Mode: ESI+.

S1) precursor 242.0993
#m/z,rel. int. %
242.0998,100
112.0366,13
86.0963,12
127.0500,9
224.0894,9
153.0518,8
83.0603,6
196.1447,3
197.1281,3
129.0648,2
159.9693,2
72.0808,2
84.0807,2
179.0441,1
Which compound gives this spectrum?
[M+Na]+ of C9H17NO5, probably pantothenic acid, CC(C)(CO)C(O)C(=O)NCCC(=O)O. (p = 0.84). Eluted at 31 s.
Candidates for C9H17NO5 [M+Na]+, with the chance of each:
- pantothenic acid, CC(C)(CO)C(O)C(=O)NCCC(=O)O: 0.84
- other: 0.16

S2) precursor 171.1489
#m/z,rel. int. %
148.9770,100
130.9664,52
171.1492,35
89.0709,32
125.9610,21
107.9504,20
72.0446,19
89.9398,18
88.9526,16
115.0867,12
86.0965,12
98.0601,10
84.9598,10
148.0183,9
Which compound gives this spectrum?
Ion formula probably C9H19N2O+. Much of the strong signal is not assigned to this ion. Eluted at 30 s.

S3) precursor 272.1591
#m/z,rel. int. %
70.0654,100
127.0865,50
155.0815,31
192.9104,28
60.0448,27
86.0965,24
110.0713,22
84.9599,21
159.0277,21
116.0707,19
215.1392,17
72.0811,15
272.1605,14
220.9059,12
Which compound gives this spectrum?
Ion formula probably C12H22N3O4+. This scan alone may not settle the call. (p = 0.69). Eluted at 31 s.

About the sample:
Source: Mus musculus
Instrument: Q Exactive
Preparation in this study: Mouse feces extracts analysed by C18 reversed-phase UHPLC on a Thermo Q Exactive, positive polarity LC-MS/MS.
Sample: material: feces; medium: high-fat diet
Project: SEED - Fpr1
Repository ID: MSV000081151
